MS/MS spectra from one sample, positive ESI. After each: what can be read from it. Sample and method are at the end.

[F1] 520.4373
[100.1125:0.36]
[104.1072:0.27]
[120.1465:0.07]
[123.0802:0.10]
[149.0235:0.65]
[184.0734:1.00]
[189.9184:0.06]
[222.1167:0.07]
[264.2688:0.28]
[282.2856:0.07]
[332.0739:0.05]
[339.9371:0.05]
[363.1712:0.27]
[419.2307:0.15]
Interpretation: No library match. Formula: undetermined. Small ions: 104.1072 C5H14NO+, 100.1125 C6H14N+. It comes off at 49.0 min.

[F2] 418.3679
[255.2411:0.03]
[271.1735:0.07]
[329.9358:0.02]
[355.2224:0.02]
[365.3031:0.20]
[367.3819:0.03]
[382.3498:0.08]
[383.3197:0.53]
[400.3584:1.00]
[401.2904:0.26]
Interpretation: Ion formula C27H48NO2+; adduct and structure open. Class: Steroids and steroid derivatives. This scan alone may not settle the call. It comes off at 49.6 min.
Peak assignments: m/z 400.3584 C27H46NO+ (loss of H2O)

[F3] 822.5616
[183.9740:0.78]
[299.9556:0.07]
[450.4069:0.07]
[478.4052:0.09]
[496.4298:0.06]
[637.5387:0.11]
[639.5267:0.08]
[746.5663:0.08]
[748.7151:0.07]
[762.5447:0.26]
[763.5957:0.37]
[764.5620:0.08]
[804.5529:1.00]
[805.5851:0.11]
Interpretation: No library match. Formula: undetermined. Precursor loses H2O to 804.5529, C2H4O2 to 762.5447. It comes off at 51.1 min.

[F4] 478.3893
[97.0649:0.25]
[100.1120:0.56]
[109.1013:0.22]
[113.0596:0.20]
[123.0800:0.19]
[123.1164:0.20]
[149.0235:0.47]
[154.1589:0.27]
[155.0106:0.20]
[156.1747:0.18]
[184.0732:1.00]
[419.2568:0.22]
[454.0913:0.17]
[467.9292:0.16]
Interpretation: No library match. Formula: undetermined. Small ions: 156.1747 C10H22N+, 154.1589 C10H20N+, 123.1164 C9H15+, 109.1013 C8H13+, 100.1120 C6H14N+, 97.0649 C6H9O+. It comes off at 48.9 min.

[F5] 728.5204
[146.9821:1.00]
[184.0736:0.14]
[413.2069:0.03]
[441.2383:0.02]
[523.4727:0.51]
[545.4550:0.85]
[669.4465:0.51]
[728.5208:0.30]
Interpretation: Ion C38H76NNaO8P+, likely [M+Na]+ of C38H76NO8P; structure open. It comes off at 50.2 min.
Peak assignments: m/z 146.9821 C2H5NaO4P+; m/z 669.4465 C35H67NaO8P+ (loss of C3H9N); m/z 728.5208 C38H76NNaO8P+ (precursor)

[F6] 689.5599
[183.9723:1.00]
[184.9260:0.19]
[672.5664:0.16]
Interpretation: Reads as inorganic or metal-containing ion. It comes off at 46.6 min.

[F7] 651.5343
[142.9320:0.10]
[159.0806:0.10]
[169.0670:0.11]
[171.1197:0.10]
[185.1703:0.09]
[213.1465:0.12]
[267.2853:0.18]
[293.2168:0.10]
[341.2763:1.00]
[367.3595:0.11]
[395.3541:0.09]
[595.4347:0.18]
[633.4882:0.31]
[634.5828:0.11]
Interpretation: Ion formula C43H71O4+; adduct and structure open. This scan alone may not settle the call. Some main peaks are unassigned, so the spectrum may be mixed. It comes off at 48.9 min.

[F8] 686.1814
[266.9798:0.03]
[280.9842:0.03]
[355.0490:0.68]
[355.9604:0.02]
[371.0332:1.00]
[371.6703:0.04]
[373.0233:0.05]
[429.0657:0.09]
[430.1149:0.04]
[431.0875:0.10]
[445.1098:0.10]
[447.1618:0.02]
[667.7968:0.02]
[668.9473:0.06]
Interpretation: Reads as siloxane background ion. This scan alone may not settle the call. It comes off at 45.5 min.

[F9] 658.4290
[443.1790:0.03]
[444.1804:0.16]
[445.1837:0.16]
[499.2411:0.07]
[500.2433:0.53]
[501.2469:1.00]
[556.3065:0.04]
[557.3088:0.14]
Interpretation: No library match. Ranked ion formulas (unconfirmed): C38H60NO8+ (69% of fragment height). It comes off at 47.4 min.

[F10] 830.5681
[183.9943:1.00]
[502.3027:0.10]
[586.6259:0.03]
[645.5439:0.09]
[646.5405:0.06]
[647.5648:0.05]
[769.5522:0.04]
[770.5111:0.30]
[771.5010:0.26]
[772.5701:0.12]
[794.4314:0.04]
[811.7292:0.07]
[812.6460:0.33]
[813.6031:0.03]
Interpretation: Ion formula probably C46H82NNaO8P+. It comes off at 49.9 min.
Peak assignments: m/z 770.5111 C43H74NNaO7P+ (loss of C3H8O)

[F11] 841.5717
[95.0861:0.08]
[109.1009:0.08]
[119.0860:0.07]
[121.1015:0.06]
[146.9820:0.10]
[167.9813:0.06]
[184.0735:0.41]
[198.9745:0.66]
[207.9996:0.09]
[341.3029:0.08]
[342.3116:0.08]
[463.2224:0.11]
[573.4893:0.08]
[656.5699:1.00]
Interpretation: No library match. Formula: undetermined. Small ions: 121.1015 C9H13+, 119.0860 C9H11+, 109.1009 C8H13+, 95.0861 C7H11+. It comes off at 45.1 min.

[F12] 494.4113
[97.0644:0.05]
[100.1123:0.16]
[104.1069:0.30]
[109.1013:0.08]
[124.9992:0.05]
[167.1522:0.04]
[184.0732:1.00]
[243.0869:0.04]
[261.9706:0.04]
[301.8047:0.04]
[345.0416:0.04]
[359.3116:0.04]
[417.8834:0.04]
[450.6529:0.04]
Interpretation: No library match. Formula: undetermined. Small ions: 109.1013 C8H13+, 104.1069 C5H14NO+, 100.1123 C6H14N+. It comes off at 49.2 min.

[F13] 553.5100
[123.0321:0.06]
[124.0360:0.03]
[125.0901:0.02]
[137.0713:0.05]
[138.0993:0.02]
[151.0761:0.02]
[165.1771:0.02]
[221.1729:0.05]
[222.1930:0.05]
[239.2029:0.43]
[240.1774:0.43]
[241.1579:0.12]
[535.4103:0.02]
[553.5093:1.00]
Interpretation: Ion formula probably C35H67O4+. What was isolated is the M+2 isotope of that ion. It comes off at 46.9 min.

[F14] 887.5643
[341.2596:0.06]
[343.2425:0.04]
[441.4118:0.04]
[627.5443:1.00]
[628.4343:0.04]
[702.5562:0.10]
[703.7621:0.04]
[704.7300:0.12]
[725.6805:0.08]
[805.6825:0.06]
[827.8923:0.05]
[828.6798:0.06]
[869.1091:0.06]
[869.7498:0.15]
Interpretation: Ion formula probably C47H84O13P+. It comes off at 50.3 min.

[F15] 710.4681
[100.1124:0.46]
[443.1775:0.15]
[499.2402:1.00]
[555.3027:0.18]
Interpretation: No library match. Ranked ion formulas (unconfirmed): C35H68NO13+ (97% of fragment height). If C35H68NO13+: fragment formulas: 555.3027 C25H47O13+, 499.2402 C21H39O13+, 443.1775 C17H31O13+. It comes off at 47.3 min.

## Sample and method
Organism or sample type: Mus musculus
Mass spectrometer: LTQ Orbitrap Velos Pro
Study design: Lipidomics of mouse lung after infection with wild-type or mutant H7N9 influenza virus, compared with mock inoculation. Lungs were collected at 1, 2, 4 and 7 days after infection with about 5 biological replicates per group.
Method: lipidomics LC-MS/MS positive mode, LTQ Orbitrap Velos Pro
Material: lung
Time: 2 days
Title: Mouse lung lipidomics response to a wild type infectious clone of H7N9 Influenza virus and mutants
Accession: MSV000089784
